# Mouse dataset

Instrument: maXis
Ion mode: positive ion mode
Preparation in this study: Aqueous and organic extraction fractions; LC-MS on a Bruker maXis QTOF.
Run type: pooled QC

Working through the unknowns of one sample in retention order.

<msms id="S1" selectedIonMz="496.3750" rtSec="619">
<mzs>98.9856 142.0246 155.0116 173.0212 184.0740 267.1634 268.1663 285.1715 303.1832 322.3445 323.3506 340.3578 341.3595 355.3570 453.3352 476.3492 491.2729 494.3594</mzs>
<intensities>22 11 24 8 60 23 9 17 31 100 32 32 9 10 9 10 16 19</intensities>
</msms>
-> Best ion formula, uncertain: C25H55NO6P+. Class: Glycerophospholipids.
Peak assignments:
- 453.3352 C23H50O6P+ loss of C2H5N
- 355.3570 C23H47O2+ loss of C2H8NO4P
- 340.3578 C22H46NO+ loss of C3H9O5P
- 322.3445 C22H44N+ loss of C3H11O6P
- 184.0740 C5H15NO4P+
- 173.0212 C3H10O6P+

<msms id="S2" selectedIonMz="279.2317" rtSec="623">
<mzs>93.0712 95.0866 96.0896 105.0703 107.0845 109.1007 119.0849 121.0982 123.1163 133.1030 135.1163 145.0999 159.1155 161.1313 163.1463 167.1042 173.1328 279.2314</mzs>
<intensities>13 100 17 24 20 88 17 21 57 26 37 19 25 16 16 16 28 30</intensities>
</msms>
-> A weak lead: FA 18:3, C18H30O2, [M+H]+.
Peak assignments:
- 279.2314 precursor
- 161.1313 C12H17+ loss of C6H14O2
- 145.0999 C11H13+ loss of C7H18O2
- 135.1163 C10H15+ loss of C8H16O2
- 123.1163 C9H15+ loss of C9H16O2
- 119.0849 C9H11+ loss of C9H20O2
- 109.1007 C8H13+ loss of C10H18O2
- 107.0845 C8H11+ loss of C10H20O2
- 105.0703 C8H9+ loss of C10H22O2
- 95.0866 C7H11+ loss of C11H20O2
- 93.0712 C7H9+ loss of C11H22O2

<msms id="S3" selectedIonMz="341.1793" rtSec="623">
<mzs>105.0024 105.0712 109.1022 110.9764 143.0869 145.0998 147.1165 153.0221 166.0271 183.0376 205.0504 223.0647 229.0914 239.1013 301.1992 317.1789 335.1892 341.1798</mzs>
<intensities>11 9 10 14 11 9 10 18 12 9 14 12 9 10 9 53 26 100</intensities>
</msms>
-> Small ions: 147.1165 C11H15+, 109.1022 C8H13+, 105.0712 C8H9+. No formula scored well. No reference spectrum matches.

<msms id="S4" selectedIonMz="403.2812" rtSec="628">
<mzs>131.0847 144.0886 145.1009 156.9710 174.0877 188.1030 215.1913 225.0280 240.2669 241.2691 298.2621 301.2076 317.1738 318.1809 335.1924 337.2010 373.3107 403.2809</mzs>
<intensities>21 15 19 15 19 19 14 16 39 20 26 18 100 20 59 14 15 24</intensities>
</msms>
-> Small ions: 145.1009 C11H13+. No formula scored well. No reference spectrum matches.

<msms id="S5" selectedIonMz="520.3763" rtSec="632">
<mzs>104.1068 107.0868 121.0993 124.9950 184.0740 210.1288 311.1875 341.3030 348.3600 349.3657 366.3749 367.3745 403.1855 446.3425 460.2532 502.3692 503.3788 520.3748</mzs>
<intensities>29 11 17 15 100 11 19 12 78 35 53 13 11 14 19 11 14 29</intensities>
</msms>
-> Best ion formula, uncertain: C27H55NO6P+. Class: Glycerophospholipids.
Peak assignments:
- 520.3748 precursor
- 502.3692 C27H53NO5P+ loss of H2O
- 446.3425 C24H49NO4P+ loss of C3H6O2
- 366.3749 C24H48NO+ loss of C3H7O5P
- 348.3600 C24H46N+ loss of C3H9O6P
- 341.3030 C21H41O3+ loss of C6H14NO3P
- 210.1288 C15H16N+
- 184.0740 C5H15NO4P+
- 107.0868 C8H11+
- 104.1068 C5H14NO+

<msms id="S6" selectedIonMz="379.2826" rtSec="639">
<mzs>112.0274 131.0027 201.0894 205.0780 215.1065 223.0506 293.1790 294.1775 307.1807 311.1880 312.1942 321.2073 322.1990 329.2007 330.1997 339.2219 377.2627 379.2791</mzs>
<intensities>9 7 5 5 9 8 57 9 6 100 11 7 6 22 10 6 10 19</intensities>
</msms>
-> Best ion formula, uncertain: C23H39O4+. This scan alone may not settle the call. Much of the strong signal is not assigned to this ion.

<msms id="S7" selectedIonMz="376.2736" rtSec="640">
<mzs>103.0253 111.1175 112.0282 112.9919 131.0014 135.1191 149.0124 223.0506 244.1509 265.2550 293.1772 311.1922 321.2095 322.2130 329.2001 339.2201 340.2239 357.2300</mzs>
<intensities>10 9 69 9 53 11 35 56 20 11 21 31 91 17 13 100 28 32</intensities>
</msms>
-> Small ions: 111.1175 C8H15+. No formula scored well. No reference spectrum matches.

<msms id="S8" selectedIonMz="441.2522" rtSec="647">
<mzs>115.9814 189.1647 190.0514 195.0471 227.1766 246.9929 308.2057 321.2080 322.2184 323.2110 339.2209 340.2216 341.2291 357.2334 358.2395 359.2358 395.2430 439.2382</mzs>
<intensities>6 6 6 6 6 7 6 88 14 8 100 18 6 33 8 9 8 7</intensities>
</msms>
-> Candidate ion formulas, none certain: C21H37N4O4S+ (86% of fragment height). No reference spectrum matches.

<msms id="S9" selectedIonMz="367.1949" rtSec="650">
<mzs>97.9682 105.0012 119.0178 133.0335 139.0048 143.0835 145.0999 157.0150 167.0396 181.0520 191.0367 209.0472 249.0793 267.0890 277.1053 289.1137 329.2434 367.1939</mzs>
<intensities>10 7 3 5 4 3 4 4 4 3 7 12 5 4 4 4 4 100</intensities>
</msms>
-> No formula scored well. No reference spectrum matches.

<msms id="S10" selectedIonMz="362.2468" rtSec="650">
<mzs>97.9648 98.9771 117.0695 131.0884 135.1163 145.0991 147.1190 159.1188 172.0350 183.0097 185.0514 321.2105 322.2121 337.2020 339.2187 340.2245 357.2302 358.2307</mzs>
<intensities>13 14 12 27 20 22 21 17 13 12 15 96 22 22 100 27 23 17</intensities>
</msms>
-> No formula scored well. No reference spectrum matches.

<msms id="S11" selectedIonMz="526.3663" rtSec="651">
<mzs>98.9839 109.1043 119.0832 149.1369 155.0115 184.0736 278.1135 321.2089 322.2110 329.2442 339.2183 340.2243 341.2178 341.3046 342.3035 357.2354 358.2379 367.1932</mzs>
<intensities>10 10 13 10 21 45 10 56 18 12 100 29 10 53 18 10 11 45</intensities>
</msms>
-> Best ion formula, uncertain: C26H57NO5PS+. This scan alone may not settle the call.

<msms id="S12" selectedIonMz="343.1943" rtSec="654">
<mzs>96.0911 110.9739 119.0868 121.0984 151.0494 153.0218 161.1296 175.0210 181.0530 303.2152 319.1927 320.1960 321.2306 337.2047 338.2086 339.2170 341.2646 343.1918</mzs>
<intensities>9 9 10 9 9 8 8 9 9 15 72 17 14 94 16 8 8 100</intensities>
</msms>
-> Small ions: 119.0868 C9H11+. No formula scored well. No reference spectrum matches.

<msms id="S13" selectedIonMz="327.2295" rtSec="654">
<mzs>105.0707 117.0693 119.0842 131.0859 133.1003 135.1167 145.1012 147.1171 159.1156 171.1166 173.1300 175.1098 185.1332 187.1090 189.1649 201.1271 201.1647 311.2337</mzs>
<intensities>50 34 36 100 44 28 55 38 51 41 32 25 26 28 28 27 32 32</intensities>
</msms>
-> Best ion formula, uncertain: C20H32NaO2+. This scan alone may not settle the call.
Peak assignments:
- 201.1647 C15H21+ loss of C5H11NaO2
- 201.1271 C14H17O+ loss of C6H15NaO
- 189.1649 C14H21+ loss of C6H11NaO2
- 187.1090 C11H16NaO+ loss of C9H16O
- 185.1332 C14H17+ loss of C6H15NaO2
- 175.1098 C10H16NaO+ loss of C10H16O
- 171.1166 C13H15+ loss of C7H17NaO2
- 147.1171 C11H15+ loss of C9H17NaO2
- 145.1012 C11H13+ loss of C9H19NaO2
- 135.1167 C10H15+ loss of C10H17NaO2
- 133.1003 C10H13+ loss of C10H19NaO2
- 131.0859 C10H11+ loss of C10H21NaO2
- 117.0693 C9H9+
- 105.0707 C8H9+

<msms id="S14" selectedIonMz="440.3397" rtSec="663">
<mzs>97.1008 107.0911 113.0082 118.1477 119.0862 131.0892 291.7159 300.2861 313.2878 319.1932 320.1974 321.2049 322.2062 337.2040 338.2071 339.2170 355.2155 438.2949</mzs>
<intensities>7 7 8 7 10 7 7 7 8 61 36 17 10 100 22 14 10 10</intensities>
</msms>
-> Small ions: 119.0862 C9H11+, 97.1008 C7H13+. No formula scored well. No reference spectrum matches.

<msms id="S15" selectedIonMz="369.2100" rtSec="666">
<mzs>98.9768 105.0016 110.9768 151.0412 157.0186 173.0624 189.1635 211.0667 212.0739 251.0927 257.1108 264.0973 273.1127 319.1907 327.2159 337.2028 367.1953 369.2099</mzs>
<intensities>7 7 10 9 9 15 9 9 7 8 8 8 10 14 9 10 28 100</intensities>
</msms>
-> No formula scored well. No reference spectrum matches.

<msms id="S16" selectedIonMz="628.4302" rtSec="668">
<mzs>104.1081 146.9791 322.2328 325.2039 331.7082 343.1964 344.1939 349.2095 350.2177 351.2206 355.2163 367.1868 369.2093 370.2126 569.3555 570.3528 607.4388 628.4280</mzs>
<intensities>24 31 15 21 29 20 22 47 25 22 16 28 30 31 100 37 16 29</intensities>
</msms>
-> Best ion formula, uncertain: C32H64NNaO7P+. This scan alone may not settle the call.

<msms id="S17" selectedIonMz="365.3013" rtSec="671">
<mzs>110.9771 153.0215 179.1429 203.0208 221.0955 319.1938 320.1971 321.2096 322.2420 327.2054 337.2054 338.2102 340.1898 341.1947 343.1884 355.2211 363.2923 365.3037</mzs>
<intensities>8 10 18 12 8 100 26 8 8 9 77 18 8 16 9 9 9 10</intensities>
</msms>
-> No formula scored well. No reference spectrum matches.

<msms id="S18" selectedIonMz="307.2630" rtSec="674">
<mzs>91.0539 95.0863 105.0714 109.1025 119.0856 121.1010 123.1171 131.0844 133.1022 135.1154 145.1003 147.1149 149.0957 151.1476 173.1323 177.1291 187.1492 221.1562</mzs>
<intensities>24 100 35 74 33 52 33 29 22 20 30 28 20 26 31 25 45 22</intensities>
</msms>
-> A weak lead: FA 20:3, C20H34O2, [M+H]+.
Peak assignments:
- 151.1476 C11H19+ loss of C9H16O2
- 149.0957 C10H13O+ loss of C10H22O
- 145.1003 C11H13+ loss of C9H22O2
- 133.1022 C10H13+ loss of C10H22O2
- 131.0844 C10H11+ loss of C10H24O2
- 123.1171 C9H15+ loss of C11H20O2
- 121.1010 C9H13+ loss of C11H22O2
- 119.0856 C9H11+ loss of C11H24O2
- 109.1025 C8H13+ loss of C12H22O2
- 95.0863 C7H11+
- 91.0539 C7H7+

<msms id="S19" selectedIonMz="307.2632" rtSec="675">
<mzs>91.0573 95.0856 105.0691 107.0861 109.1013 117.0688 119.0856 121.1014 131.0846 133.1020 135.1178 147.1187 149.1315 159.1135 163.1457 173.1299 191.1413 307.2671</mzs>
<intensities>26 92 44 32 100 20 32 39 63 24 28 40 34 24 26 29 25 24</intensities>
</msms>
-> Likely formula C20H34O2 ([M+H]+, ion C20H35O2+). This scan alone may not settle the call.
Peak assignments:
- 149.1315 C11H17+ loss of C9H18O2
- 135.1178 C10H15+ loss of C10H20O2
- 133.1020 C10H13+ loss of C10H22O2
- 131.0846 C10H11+ loss of C10H24O2
- 121.1014 C9H13+ loss of C11H22O2
- 119.0856 C9H11+ loss of C11H24O2
- 117.0688 C9H9+ loss of C11H26O2
- 109.1013 C8H13+ loss of C12H22O2
- 107.0861 C8H11+
- 105.0691 C8H9+
- 95.0856 C7H11+

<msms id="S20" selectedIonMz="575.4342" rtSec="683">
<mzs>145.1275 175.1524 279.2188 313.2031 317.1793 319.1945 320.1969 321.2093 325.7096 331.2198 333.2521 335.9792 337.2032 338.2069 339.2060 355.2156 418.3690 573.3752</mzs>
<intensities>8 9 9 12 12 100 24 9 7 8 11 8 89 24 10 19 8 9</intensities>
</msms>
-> No formula scored well. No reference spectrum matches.

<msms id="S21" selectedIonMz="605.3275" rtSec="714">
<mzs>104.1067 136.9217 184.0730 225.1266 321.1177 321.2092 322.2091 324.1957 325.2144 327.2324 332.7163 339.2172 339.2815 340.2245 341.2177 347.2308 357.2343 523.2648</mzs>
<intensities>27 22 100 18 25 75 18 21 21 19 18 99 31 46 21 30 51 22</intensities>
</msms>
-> Small ions: 104.1067 C5H14NO+. No formula scored well. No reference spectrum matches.

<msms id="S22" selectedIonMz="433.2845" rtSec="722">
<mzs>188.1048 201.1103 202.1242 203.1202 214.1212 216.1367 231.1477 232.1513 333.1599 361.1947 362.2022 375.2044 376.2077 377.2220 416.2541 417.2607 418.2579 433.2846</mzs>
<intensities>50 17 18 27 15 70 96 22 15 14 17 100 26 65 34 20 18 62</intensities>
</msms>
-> Tentatively CCOc1ccc2c(c1)C(C)=CC(C)(C)N2c1cc(OCC)cc2c1NC(C)(C)C=C2C (C28H36N2O2, [M+H]+).
Peak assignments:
- 433.2846 precursor
- 377.2220 C24H29N2O2+ loss of C4H8
- 375.2044 C24H27N2O2+ loss of C4H10
- 333.1599 C21H21N2O2+ loss of C7H16
- 231.1477 C14H19N2O+
- 216.1367 C14H18NO+
- 214.1212 C14H16NO+
- 202.1242 C13H16NO+
Possible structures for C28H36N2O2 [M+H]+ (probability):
- CCOc1ccc2c(c1)C(C)=CC(C)(C)N2c1cc(OCC)cc2c1NC(C)(C)C=C2C 0.70
- not listed 0.30

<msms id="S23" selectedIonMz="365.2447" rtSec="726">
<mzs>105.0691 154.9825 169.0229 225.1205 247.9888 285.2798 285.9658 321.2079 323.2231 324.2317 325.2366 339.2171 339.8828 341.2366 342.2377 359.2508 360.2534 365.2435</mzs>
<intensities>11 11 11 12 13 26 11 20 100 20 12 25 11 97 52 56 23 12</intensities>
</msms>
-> Ion formula C23H34NaO2+; adduct and structure open. Another ion of the same compound would help confirm this. Much of the strong signal is not assigned to this ion.

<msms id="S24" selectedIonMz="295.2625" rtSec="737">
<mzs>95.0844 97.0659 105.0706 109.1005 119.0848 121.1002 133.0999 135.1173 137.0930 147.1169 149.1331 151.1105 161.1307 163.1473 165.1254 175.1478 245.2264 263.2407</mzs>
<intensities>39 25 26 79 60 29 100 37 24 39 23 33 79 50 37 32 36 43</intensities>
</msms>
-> Likely formula C19H34O2 ([M+H]+, ion C19H35O2+). Class: Fatty Acyls.
Peak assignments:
- 245.2264 C18H29+ loss of CH6O2
- 163.1473 C12H19+ loss of C7H16O2
- 151.1105 C10H15O+ loss of C9H20O
- 149.1331 C11H17+ loss of C8H18O2
- 147.1169 C11H15+ loss of C8H20O2
- 135.1173 C10H15+ loss of C9H20O2
- 133.0999 C10H13+ loss of C9H22O2
- 121.1002 C9H13+ loss of C10H22O2
- 119.0848 C9H11+ loss of C10H24O2
- 109.1005 C8H13+ loss of C11H22O2
- 105.0706 C8H9+ loss of C11H26O2
- 97.0659 C6H9O+ loss of C13H26O
- 95.0844 C7H11+

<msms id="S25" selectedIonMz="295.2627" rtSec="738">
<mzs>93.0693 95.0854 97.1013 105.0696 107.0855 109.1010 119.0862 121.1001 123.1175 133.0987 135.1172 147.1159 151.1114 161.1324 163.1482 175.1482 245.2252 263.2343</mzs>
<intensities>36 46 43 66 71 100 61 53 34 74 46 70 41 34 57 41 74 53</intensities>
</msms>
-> Ion formula C19H35O2+; adduct and structure open. Class: Fatty Acyls.
Peak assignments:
- 245.2252 C18H29+ loss of CH6O2
- 163.1482 C12H19+ loss of C7H16O2
- 161.1324 C12H17+ loss of C7H18O2
- 151.1114 C10H15O+ loss of C9H20O
- 147.1159 C11H15+ loss of C8H20O2
- 135.1172 C10H15+ loss of C9H20O2
- 123.1175 C9H15+ loss of C10H20O2
- 121.1001 C9H13+ loss of C10H22O2
- 119.0862 C9H11+ loss of C10H24O2
- 109.1010 C8H13+ loss of C11H22O2
- 107.0855 C8H11+ loss of C11H24O2
- 105.0696 C8H9+ loss of C11H26O2
- 97.1013 C7H13+ loss of C12H22O2
- 95.0854 C7H11+
- 93.0693 C7H9+
